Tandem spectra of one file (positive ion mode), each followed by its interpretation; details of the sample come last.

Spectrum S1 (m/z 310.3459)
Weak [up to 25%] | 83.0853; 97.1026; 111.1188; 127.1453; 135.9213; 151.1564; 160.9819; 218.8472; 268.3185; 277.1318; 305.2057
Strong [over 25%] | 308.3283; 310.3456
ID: Best ion formula, uncertain: C21H44N+. This scan alone may not settle the call. Retention time: 6.2 min.

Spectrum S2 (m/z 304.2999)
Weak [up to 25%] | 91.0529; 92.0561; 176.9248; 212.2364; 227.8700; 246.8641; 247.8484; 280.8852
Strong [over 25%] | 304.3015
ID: Ion formula C21H38N+; adduct and structure open. Retention time: 6.2 min.

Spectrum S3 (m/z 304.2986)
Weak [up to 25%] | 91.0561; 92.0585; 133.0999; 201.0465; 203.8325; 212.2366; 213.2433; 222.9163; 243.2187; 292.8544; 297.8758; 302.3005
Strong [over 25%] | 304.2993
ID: Ion formula C21H38N+; adduct and structure open. Retention time: 6.3 min.

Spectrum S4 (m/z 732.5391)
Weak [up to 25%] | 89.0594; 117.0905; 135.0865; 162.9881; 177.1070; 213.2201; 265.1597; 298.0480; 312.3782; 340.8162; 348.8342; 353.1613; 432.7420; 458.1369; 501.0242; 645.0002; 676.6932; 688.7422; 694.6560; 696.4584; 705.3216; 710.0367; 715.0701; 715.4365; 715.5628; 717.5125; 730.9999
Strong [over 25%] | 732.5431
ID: Best ion formula, uncertain: C36H78NO13+. This scan alone may not settle the call. Retention time: 6.6 min.

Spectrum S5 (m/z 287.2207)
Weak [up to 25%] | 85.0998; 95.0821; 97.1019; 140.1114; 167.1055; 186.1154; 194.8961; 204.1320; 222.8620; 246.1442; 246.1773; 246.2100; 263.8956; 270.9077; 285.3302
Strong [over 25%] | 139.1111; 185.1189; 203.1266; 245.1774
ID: Tentatively Diisopropyl sebacate, CC(C)OC(=O)CCCCCCCCC(=O)OC(C)C or a related isomer (C16H30O4, [M+H]+). This scan alone may not settle the call. (p = 0.62). Retention time: 6.7 min.
Candidates for C16H30O4 [M+H]+, with the chance of each: Diisopropyl sebacate, CC(C)OC(=O)CCCCCCCCC(=O)OC(C)C: 0.35; none of these: 0.65

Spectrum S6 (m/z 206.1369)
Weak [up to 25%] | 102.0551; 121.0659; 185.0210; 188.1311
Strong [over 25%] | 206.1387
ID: Best ion formula, uncertain: C9H20NO4+. Retention time: 6.8 min.

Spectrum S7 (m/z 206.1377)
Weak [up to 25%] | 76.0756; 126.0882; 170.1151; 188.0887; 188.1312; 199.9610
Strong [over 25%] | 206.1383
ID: Mass differences fit 2 H2O to 170.1151. Ion formula C9H20NO4+; adduct and structure open. This scan alone may not settle the call. Retention time: 6.8 min.

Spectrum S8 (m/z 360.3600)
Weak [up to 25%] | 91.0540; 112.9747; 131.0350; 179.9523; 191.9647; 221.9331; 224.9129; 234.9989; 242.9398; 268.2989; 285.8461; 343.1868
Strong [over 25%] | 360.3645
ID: Tentatively Cetalkonium, CCCCCCCCCCCCCCCC[N+](C)(C)Cc1ccccc1 or a related isomer (C25H46N, [M]+). Retention time: 6.8 min.

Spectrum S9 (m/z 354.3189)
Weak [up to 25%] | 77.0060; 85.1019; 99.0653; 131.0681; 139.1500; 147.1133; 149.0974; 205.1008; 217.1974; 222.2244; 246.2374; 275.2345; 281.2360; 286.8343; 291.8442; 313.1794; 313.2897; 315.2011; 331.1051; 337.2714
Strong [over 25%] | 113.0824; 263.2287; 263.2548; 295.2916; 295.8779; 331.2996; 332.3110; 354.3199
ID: Mass differences fit C3H9NO2 to 263.2548. By mass alone: 85.1019 C6H13+. No formula scored well. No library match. Retention time: 6.9 min.

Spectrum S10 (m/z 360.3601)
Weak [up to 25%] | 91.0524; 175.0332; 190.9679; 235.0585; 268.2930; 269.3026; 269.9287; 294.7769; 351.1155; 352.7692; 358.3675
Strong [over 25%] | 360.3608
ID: Best ion formula, uncertain: C25H46N+. Retention time: 6.9 min.

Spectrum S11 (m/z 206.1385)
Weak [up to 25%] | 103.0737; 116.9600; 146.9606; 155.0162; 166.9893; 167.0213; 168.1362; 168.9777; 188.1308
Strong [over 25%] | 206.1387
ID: Best ion formula, uncertain: C9H20NO4+. This scan alone may not settle the call. Retention time: 6.9 min.

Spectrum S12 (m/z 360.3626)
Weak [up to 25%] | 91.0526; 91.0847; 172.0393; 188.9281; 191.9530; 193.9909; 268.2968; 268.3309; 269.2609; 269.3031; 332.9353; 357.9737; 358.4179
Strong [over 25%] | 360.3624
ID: Cetalkonium, CCCCCCCCCCCCCCCC[N+](C)(C)Cc1ccccc1 or a close isomer (C25H46N, [M]+). Retention time: 6.9 min.

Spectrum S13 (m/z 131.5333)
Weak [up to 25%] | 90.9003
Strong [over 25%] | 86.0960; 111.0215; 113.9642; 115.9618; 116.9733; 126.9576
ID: Likely inorganic or metal-containing ion. (p = 0.80). Retention time: 6.9 min.

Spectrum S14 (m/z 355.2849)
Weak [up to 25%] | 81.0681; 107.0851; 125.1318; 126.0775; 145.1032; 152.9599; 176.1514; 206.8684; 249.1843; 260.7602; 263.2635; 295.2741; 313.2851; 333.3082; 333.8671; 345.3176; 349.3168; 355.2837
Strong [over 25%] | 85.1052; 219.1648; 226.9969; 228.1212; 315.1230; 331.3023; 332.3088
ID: Best ion formula, uncertain: C21H39O4+. This scan alone may not settle the call. Some main peaks are unassigned, so the spectrum may be mixed. Retention time: 6.9 min.

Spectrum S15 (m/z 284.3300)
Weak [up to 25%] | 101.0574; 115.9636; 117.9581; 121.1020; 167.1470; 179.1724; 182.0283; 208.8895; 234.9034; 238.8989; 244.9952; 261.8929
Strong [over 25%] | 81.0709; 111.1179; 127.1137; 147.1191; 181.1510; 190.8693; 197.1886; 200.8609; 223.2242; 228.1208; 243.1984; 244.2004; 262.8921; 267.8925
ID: By mass alone: 81.0709 C6H9+. No formula scored well. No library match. Retention time: 6.9 min.

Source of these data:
Mass spectrometer: maXis
Preparation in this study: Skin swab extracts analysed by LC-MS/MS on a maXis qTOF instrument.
Run details: run type: standard; material: Aveeno body product (lotion)
Data set: skin swabs
